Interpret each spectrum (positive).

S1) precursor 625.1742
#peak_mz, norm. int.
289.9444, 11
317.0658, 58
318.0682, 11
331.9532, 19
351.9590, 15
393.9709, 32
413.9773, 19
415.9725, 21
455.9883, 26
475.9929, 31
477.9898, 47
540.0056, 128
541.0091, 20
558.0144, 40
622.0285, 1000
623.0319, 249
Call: Ion formula C28H33O16+; adduct and structure open. Much of the strong signal is not assigned to this ion. tR 4.2 min.

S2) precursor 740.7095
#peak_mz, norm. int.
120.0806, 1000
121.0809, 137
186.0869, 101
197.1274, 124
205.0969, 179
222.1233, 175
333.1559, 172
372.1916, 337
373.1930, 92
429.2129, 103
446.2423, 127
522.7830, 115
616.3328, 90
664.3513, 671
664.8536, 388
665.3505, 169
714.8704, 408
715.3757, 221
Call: Low-mass fragments fit 120.0806 C8H10N+. Commonly read as 120.0806 (phenylalanine immonium), though other structures fit. No confident formula. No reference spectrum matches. tR 4.6 min.

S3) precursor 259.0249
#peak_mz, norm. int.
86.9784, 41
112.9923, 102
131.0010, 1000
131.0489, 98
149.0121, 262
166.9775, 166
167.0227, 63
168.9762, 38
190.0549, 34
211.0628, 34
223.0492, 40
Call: Reads as metal adduct ion. tR 4.5 min.

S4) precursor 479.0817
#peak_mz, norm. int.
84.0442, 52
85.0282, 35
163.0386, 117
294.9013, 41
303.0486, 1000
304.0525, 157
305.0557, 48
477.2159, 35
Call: Neutral losses: C6H8O6 to 303.0486. [M+H]+ of C21H18O13; a weak lead is Quercetin-3-O-glucuronide, O=C(O)C1OC(Oc2c(-c3ccc(O)c(O)c3)oc3cc(O)cc(O)c3c2=O)C(O)C(O)C1O or something close to it. tR 4.0 min.
Structure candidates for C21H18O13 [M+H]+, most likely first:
10% Quercetin-3-O-glucuronide, O=C(O)C1OC(Oc2c(-c3ccc(O)c(O)c3)oc3cc(O)cc(O)c3c2=O)C(O)C(O)C1O
4% Quercetin 7-glucuronide, O=C(O)C1OC(Oc2cc(O)c3c(=O)c(O)c(-c4ccc(O)c(O)c4)oc3c2)C(O)C(O)C1O
86% other

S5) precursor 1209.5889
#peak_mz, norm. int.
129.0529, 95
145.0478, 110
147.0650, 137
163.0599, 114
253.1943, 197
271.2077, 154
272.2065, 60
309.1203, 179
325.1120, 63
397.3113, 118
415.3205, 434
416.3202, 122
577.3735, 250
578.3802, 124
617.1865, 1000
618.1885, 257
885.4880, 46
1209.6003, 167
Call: Low-mass fragments fit 163.0599 C6H11O5+, 147.0650 C6H11O4+. No confident formula. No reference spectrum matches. tR 4.7 min.

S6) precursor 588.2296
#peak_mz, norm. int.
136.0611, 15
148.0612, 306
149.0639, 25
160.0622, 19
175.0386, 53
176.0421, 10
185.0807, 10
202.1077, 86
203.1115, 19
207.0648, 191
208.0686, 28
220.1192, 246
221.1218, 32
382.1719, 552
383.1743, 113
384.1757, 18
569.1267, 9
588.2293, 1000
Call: Best ion formula, uncertain: C27H34N5O10+. tR 3.7 min.
Structure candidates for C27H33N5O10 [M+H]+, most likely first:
10% COc1cc(C=CC(=O)OCC2OC(OCC(C)=CCNc3ncnc4nc[nH]c34)C(O)C(O)C2O)cc(OC)c1O (in silico)
90% other

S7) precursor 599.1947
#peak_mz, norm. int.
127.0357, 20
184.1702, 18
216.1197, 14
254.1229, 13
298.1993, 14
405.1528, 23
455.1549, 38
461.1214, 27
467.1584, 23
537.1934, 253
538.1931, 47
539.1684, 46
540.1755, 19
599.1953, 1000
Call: C25H36NaO15+; most likely C25H36O15 as [M+Na]+. No structure assigned. A better scan would help confirm this. tR 3.8 min.
Structure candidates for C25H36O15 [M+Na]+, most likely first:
15% CC(O)(CC(=O)O)CC(=O)OCC1OC(OCCc2ccc(O)cc2)C(OC2OCC(O)(CO)C2O)C(O)C1O
85% other

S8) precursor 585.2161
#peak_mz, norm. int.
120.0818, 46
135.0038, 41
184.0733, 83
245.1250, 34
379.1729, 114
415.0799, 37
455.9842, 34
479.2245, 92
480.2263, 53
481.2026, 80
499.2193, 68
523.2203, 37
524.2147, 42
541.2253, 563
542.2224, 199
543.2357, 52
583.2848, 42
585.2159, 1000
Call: Neutral losses: CO2 to 541.2253. C25H38NaO14+; most likely C25H38O14 as [M+Na]+. No structure assigned. A better scan would help confirm this. tR 4.8 min.

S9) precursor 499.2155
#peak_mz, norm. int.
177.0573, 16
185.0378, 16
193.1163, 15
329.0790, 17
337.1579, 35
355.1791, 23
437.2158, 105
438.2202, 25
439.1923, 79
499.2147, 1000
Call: Neutral losses: C2H4O2 to 439.1923. C22H36NaO11+; most likely C22H36O11 as [M+Na]+. No structure assigned. tR 4.6 min.

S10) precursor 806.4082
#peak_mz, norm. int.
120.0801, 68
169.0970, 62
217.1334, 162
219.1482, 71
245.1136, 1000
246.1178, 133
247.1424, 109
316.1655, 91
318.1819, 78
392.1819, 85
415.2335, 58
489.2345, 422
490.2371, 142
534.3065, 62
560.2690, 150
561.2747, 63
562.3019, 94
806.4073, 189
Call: Main product ions: 489.2345 C24H33N4O7+, 316.1655 C17H22N3O3+, 217.1334 C13H17N2O+. [M+H]+ of C41H55N7O10; a weak lead is CC(NC(=O)C(NC(=O)C(N)Cc1ccccc1)C(C)C)C(=O)N1CCCC1C(=O)NC(Cc1ccccc1)C(=O)N1CCCC1C(=O)NC(CCC(=O)O)C(=O)O or something close to it. tR 4.4 min.
Structure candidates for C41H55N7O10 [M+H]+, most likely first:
60% CC(NC(=O)C(NC(=O)C(N)Cc1ccccc1)C(C)C)C(=O)N1CCCC1C(=O)NC(Cc1ccccc1)C(=O)N1CCCC1C(=O)NC(CCC(=O)O)C(=O)O
40% other

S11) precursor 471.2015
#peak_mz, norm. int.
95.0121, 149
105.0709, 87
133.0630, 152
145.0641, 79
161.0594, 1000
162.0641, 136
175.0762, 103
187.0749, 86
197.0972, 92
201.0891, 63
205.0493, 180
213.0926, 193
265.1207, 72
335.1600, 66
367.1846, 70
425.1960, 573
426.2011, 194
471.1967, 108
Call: Neutral losses: CH2O2 to 425.1960. [M+H]+ of C26H30O8, probably Limonin, CC1(C)OC2CC(=O)OCC23C1CC(=O)C1(C)C3CCC2(C)C(c3ccoc3)OC(=O)C3OC321. tR 4.0 min.
Structure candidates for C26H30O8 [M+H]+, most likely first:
85% Limonin, CC1(C)OC2CC(=O)OCC23C1CC(=O)C1(C)C3CCC2(C)C(c3ccoc3)OC(=O)C3OC321
15% other

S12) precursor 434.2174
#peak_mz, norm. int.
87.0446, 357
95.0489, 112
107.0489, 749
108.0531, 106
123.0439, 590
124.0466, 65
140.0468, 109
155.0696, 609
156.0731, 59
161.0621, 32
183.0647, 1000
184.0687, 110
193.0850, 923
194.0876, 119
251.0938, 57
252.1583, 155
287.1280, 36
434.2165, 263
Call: Low-mass fragments fit 123.0439 C7H7O2+, 107.0489 C7H7O+, 95.0489 C6H7O+. No confident formula. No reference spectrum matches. tR 3.7 min.

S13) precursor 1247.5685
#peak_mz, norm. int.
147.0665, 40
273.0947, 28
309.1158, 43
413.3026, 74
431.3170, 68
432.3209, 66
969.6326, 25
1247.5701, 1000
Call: C57H92NaO28+; most likely C57H92O28 as [M+Na]+. No structure assigned. A better scan would help confirm this. tR 5.0 min.
Structure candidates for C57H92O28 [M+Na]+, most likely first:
14% CC1OC(OC2C(CO)OC(OC3CCC4(C)C(=CCC5C4CCC4(C)C5CC5OC6(CCC(C)(COC7OC(CO)C(O)C(O)C7O)O6)C(C)C54)C3)C(OC3OC(CO)C(O)C(OC4OC(CO)C(O)C(O)C4O)C3O)C2O)C(O)C(O)C1O
4% Platycodin D, CC1OC(OC2C(OC(=O)C34CCC(C)(C)CC3C3=CCC5C6(C)CC(O)C(OC7OC(CO)C(O)C(O)C7O)C(CO)(CO)C6CCC5(C)C3(C)CC4O)OCC(O)C2O)C(O)C(O)C1OC1OCC(O)C(OC2OCC(O)(CO)C2O)C1O
3% Avenacoside B, CC1OC(OC2C(OC3CCC4(C)C(=CCC5C4CCC4(C)C5CC5OC6(CCC(C)(COC7OC(CO)C(O)C(O)C7O)O6)C(C)C54)C3)OC(CO)C(OC3OC(CO)C(O)C(OC4OC(CO)C(O)C(O)C4O)C3O)C2O)C(O)C(O)C1O
79% other

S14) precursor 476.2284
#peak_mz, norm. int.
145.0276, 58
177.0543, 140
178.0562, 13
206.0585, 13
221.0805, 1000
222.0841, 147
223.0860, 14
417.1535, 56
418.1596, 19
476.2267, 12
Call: Assigned ions: 221.0805 C12H13O4+, 177.0543 C10H9O3+, 145.0276 C9H5O2+. Best ion formula, uncertain: C25H34NO8+. tR 3.8 min.

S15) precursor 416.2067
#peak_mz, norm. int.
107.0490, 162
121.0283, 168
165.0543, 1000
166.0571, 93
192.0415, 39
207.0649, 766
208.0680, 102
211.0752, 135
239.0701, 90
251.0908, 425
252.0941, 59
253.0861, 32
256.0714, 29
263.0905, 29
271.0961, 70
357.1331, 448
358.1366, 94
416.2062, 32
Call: Neutral losses: C3H9N to 357.1331. Main product ions: 357.1331 C20H21O6+, 251.0908 C13H15O5+, 207.0649 C11H11O4+, 165.0543 C9H9O3+. Best ion formula, uncertain: C23H30NO6+. tR 4.3 min.

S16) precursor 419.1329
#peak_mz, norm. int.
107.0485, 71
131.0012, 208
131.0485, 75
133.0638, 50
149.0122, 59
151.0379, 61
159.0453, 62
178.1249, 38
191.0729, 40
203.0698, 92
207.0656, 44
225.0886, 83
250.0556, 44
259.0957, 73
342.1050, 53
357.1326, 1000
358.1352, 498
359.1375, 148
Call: Ranked ion formulas (unconfirmed): C20H18F3N4O3+ 0.15. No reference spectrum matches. tR 4.1 min.

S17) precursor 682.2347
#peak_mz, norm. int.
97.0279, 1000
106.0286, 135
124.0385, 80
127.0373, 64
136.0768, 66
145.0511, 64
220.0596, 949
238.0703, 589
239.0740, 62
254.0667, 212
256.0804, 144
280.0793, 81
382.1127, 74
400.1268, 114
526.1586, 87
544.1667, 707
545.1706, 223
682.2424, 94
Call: Fragment formulas: 220.0596 C11H10NO4+, 97.0279 C5H5O2+. C31H40NO16+; most likely C31H39NO16 as [M+H]+. No structure assigned. tR 4.2 min.

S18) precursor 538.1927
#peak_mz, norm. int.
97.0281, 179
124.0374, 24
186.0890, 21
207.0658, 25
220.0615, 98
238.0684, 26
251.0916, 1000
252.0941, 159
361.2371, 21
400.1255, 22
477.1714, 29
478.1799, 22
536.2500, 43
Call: Ion formula C25H32NO12+; adduct and structure open. A better scan would help confirm this. tR 3.9 min.

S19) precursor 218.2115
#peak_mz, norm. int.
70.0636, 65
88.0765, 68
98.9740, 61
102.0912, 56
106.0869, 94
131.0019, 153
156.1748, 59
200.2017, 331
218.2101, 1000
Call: Neutral losses: H2O to 200.2017. Ion formula C12H28NO2+; adduct and structure open. A better scan would help confirm this. tR 4.4 min.

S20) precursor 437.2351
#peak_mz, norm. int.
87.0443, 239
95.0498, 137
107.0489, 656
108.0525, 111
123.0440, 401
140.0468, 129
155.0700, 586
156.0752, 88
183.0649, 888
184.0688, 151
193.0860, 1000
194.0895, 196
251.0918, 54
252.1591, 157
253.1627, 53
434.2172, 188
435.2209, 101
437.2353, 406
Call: [M+Na]+ of C18H38O10; a weak lead is Nonaethylene glycol, OCCOCCOCCOCCOCCOCCOCCOCCOCCO or something close to it. This ion alone may not settle the call. tR 3.7 min.

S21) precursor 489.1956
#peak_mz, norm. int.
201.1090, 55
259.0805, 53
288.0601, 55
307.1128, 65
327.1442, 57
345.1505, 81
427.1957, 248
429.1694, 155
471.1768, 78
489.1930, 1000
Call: Ion formula C20H34NaO12+; adduct and structure open. A better scan would help confirm this. tR 4.4 min.

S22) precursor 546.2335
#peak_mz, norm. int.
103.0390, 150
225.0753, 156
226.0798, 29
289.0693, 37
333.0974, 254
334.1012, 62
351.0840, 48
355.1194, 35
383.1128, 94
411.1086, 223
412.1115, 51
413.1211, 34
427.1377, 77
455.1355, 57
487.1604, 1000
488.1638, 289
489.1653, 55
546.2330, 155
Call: Neutral losses: C3H9N to 487.1604. Low-mass fragments fit 103.0390 C4H7O3+. No confident formula. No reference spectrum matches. tR 4.1 min.

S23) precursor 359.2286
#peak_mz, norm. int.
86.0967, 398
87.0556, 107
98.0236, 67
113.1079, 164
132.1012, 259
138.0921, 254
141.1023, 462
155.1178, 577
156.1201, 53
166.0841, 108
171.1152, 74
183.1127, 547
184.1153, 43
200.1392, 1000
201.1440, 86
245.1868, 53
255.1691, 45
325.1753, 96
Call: C16H31N4O5+; most likely C16H30N4O5 as [M+H]+. No structure assigned. Class: Polypeptides. tR 3.8 min.
Structure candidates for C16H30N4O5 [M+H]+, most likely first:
30% Asn-Leu-Leu, CC(C)CC(NC(=O)C(CC(C)C)NC(=O)C(N)CC(N)=O)C(=O)O
70% other

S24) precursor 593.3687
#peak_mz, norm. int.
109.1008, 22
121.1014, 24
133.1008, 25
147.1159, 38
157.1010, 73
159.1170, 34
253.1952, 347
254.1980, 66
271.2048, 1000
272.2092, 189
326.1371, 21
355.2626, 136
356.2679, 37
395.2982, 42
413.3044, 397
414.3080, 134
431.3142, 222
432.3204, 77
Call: Neutral losses: C6H10O5 to 431.3142, C6H12O6 to 413.3044. [M+H]+ of C33H52O9; a weak lead is CC1C2C(CC3C4CC=C5CC(O)CCC5(C)C4CCC32C)OC12CCC(C)(COC1OC(CO)C(O)C(O)C1O)O2 or something close to it. tR 5.1 min.

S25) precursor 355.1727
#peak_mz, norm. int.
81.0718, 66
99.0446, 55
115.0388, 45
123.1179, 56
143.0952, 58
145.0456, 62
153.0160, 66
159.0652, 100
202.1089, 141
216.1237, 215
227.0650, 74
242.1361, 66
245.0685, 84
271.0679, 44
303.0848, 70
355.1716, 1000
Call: Low-mass fragments fit 159.0652 C7H11O4+, 115.0388 C5H7O3+, 99.0446 C5H7O2+. No confident formula. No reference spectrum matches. tR 4.2 min.

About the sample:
Source given for the study: food metagenome
MS platform: maXis
Preparation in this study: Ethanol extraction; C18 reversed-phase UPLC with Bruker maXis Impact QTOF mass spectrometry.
Method: C18 RP-UPLC, Bruker maXis Impact QTOF
Material: food
Extract: ethanol
Project: ONR - Human Diet - QTOF
Keywords: food
Accession: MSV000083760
